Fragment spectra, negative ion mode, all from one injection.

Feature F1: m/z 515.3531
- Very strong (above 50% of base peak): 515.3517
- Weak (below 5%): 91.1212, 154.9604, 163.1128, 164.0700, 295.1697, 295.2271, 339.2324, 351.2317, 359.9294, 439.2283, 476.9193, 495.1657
Best ion formula, uncertain: C35H47O3-.

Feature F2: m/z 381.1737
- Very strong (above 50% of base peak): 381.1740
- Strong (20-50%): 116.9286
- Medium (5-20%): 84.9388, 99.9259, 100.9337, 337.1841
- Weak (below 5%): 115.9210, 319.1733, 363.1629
Probably not a sample metabolite as such: chromium adduct ion, CrC18H33O5-.

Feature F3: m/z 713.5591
- Very strong (above 50% of base peak): 713.5594 [C40H78N2O6P- (precursor)]
- Strong (20-50%): 78.9591 [O3P-], 168.0431 [C4H11NO4P-]
- Weak (below 5%): 64.0075, 74.0169, 75.9397, 89.9585, 300.1952, 308.1011, 485.8441, 491.2867, 617.7838
Ion C40H78N2O6P-, likely [M-H]- of C40H79N2O6P; structure open.

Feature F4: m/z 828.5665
- Very strong (above 50% of base peak): 303.2330 [C20H31O2-], 778.5746
- Medium (5-20%): 259.2434 [C19H31-], 329.2487 [C22H33O2-], 492.3475
- Weak (below 5%): 50.9798, 151.9264, 156.8681, 166.0084, 304.2358, 326.1754, 474.2183
Best ion formula, uncertain: C46H84ClNO7P-.

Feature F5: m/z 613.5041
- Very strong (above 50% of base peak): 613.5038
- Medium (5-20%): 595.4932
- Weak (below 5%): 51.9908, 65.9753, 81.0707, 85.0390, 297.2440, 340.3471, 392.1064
The ion is C36H69O7-.

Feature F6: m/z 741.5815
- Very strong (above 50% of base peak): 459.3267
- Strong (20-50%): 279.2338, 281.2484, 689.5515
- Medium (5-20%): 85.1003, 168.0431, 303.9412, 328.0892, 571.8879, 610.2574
Candidate ion formulas, none certain: C50H77O4-, score 0.65. The first would be C50H78O4 as [M-H]-. If C50H77O4-: assigned ions: 689.5515 C46H73O4-, 459.3267 C32H43O2-, 281.2484 C18H33O2-, 279.2338 C18H31O2-. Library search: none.

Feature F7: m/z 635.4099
- Very strong (above 50% of base peak): 635.4102 [C43H55O4- (precursor)]
- Strong (20-50%): 311.2018 [C21H27O2-]
- Weak (below 5%): 149.0973 [C10H13O-], 473.3057 [C32H41O3- loss of C11H14O], 485.3062 [C33H41O3- loss of C10H14O]
[M-H]- of C43H56O4; a weak lead is CC(C)(C)c1ccc(O)c(Cc2cc(C(C)(C)C)cc(Cc3cc(C(C)(C)C)cc(Cc4cc(C(C)(C)C)ccc4O)c3O)c2O)c1 or something close to it. Class: Benzene and substituted derivatives.
Possible structures for C43H56O4 [M-H]- (probability): CC(C)(C)c1ccc(O)c(Cc2cc(C(C)(C)C)cc(Cc3cc(C(C)(C)C)cc(Cc4cc(C(C)(C)C)ccc4O)c3O)c2O)c1 (0.41) | CC(C)(C)c1cc(Cc2ccc(O)c(C(C)(C)C)c2)c(O)c(Cc2cc(C(C)(C)C)cc(Cc3ccc(O)c(C(C)(C)C)c3)c2O)c1 (0.08) | CC(C)(C)c1cc(Cc2cc(Cc3cc(Cc4ccc(O)c(C(C)(C)C)c4)cc(C(C)(C)C)c3O)c(O)c(C(C)(C)C)c2)ccc1O (0.04) | something else (0.47)

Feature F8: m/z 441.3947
- Very strong (above 50% of base peak): 441.3949 [C27H53O4- (precursor)]
- Medium (5-20%): 281.2488 [C18H33O2- loss of C9H20O2]
- Weak (below 5%): 62.9488, 70.9719, 87.0730, 297.2432 [C18H33O3- loss of C9H20O], 397.6892
The ion is C27H53O4-.
Possible structures for C26H52O2 [M+HCOO]- (probability): hexacosanoate, CCCCCCCCCCCCCCCCCCCCCCCCCC(=O)O (0.30) | something else (0.70)

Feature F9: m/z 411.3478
- Very strong (above 50% of base peak): 411.3484 [C25H47O4- (precursor)]
- Strong (20-50%): 393.3378 [C25H45O3- loss of H2O]
- Medium (5-20%): 349.3478 [C24H45O- loss of CH2O3]
Ion C25H47O4-, likely [M-H]- of C25H48O4; structure open. Class: Fatty Acyls.
Possible structures for C25H48O4 [M-H]- (probability): Pentacosanedioic acid, O=C(O)CCCCCCCCCCCCCCCCCCCCCCCC(=O)O (0.30) | 4-ethyl-2-heptylhexadecanedioic acid, CCCCCCCC(CC(CC)CCCCCCCCCCCC(=O)O)C(=O)O (0.06) | 2-(2-ethylhexyl)-4-methylhexadecanedioic acid, CCCCC(CC)CC(CC(C)CCCCCCCCCCCC(=O)O)C(=O)O (0.06) | something else (0.58)

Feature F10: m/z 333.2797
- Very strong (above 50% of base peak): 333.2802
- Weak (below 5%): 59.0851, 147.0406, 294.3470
Best ion formula, uncertain: C22H37O2-.

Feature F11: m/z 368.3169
- Very strong (above 50% of base peak): 130.0874 [C6H12NO2-], 368.3172 [C22H42NO3- (precursor)]
- Medium (5-20%): 57.9513, 239.2531, 299.0467, 320.2599 [C20H34NO2- loss of C2H8O], 324.3271 [C21H42NO- loss of CO2], 338.2719
- Weak (below 5%): 51.9685, 53.9440, 57.0117, 164.1948, 228.0053
[M-H]- of C22H43NO3; a weak lead is Leu-C16:0, CCCCCCCCCCCCCCCC(=O)NC(CC(C)C)C(=O)O or something close to it.
Possible structures for C22H43NO3 [M-H]- (probability): Leu-C16:0, CCCCCCCCCCCCCCCC(=O)NC(CC(C)C)C(=O)O (0.38) | N-Palmitoyl isoleucine, CCCCCCCCCCCCCCCC(=O)NC(C(=O)O)C(C)CC (0.17) | 6-(hexadecanoylamino)hexanoic acid, CCCCCCCCCCCCCCCC(=O)NCCCCCC(=O)O (0.08) | something else (0.37)

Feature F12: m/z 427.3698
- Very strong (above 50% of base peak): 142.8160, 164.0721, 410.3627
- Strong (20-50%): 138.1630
Best ion formula, uncertain: C26H49O4-. The selected precursor is its M+2 isotope peak.

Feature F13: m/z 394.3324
- Very strong (above 50% of base peak): 130.0875 [C6H12NO2-], 394.3329 [C24H44NO3- (precursor)]
- Weak (below 5%): 118.1152, 350.3416
Probably FA 18:1 amide of leucine, C24H45NO3, as [M-H]-.

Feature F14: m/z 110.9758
- Very strong (above 50% of base peak): 110.9758 [CH3O4S- (precursor)]
- Weak (below 5%): 79.9575, 80.9653 [HO3S- loss of CH2O], 95.9523
Likely Methyl bisulfate, COS(=O)(=O)O (CH4O4S, [M-H]-). Class: Organic sulfuric acids and derivatives.
Possible structures for CH4O4S [M-H]- (probability): Methyl bisulfate, COS(=O)(=O)O (0.81) | something else (0.19)

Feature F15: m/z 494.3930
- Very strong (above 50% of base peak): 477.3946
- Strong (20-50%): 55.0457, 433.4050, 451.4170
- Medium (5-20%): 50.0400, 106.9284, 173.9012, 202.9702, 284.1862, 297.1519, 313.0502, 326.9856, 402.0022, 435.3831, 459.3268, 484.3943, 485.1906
The ion is C30H53O5-. The selected precursor is its M+1 isotope peak.

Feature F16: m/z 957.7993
- Very strong (above 50% of base peak): 687.5434 [C38H76N2O6P-]
- Strong (20-50%): 168.0431 [C4H11NO4P-], 255.2328 [C16H31O2-]
- Medium (5-20%): 78.9591 [O3P-]
Ion C55H110N2O8P-, likely [M+HCOO]- of C54H109N2O6P; structure open. Class: Sphingolipids.

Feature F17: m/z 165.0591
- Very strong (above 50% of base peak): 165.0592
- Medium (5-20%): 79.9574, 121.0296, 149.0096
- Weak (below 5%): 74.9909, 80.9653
The ion is C6H13O3S-.

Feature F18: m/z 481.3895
- Very strong (above 50% of base peak): 481.3900 [C29H53O5- (precursor)]
- Medium (5-20%): 57.9875, 70.8924, 94.9370, 96.9603, 171.1034 [C9H15O3-], 437.4006 [C28H53O3- loss of CO2], 463.3796 [C29H51O4- loss of H2O]
Best ion formula, uncertain: C29H53O5-.

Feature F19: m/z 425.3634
- Very strong (above 50% of base peak): 425.3638 [C26H49O4- (precursor)]
- Medium (5-20%): 363.3633 [C25H47O- loss of CH2O3], 407.3533 [C26H47O3- loss of H2O]
A weak lead: FA 26:1;O2, C26H50O4, [M-H]-.

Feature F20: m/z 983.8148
- Very strong (above 50% of base peak): 687.5441 [C38H76N2O6P-]
- Strong (20-50%): 168.0432 [C4H11NO4P-], 281.2487 [C18H33O2-]
- Medium (5-20%): 78.9591 [O3P-]
Best ion formula, uncertain: C57H112N2O8P-.

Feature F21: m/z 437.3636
- Very strong (above 50% of base peak): 437.3640 [C27H49O4- (precursor)]
- Strong (20-50%): 419.3531 [C27H47O3- loss of H2O]
- Medium (5-20%): 375.3634 [C26H47O- loss of CH2O3], 393.3736 [C26H49O2- loss of CO2]
- Weak (below 5%): 80.9651, 104.1108, 107.0172, 118.1050, 281.2509, 418.0377
A weak lead: FA 27:2;O2, C27H50O4, [M-H]-.

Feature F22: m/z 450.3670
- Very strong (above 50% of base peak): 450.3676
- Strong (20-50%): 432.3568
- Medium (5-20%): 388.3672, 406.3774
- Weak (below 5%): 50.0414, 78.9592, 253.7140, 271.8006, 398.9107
The ion is C28H49O4-. The selected precursor is its M+1 isotope peak.

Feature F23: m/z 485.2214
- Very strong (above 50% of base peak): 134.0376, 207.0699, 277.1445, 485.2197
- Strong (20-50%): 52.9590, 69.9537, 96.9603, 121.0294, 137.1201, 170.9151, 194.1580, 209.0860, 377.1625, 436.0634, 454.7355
Candidate ion formulas, none certain: C24H37O8S-, score 0.23. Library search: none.

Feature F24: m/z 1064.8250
- Very strong (above 50% of base peak): 255.2330 [C16H31O2-], 281.2485 [C18H33O2-], 305.2487 [C20H33O2-]
- Strong (20-50%): 331.2639 [C22H35O2-], 768.5548 [C43H79NO8P-], 794.5686 [C45H81NO8P-]
- Medium (5-20%): 67.0949, 84.0848, 133.1674, 134.1352, 168.1530, 176.0191, 279.2332 [C18H31O2-], 379.3086, 467.9966
Best ion formula, uncertain: C62H115NO10P-.

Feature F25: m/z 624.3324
- Very strong (above 50% of base peak): 624.3325 [C39H46NO6- (precursor)]
- Medium (5-20%): 300.1242 [C17H18NO4-], 311.2018 [C21H27O2-]
- Weak (below 5%): 149.0974 [C10H13O-], 462.2278 [C28H32NO5- loss of C11H14O], 474.2302 [C29H32NO5- loss of C10H14O], 606.3206
Best ion formula, uncertain: C39H46NO6-.
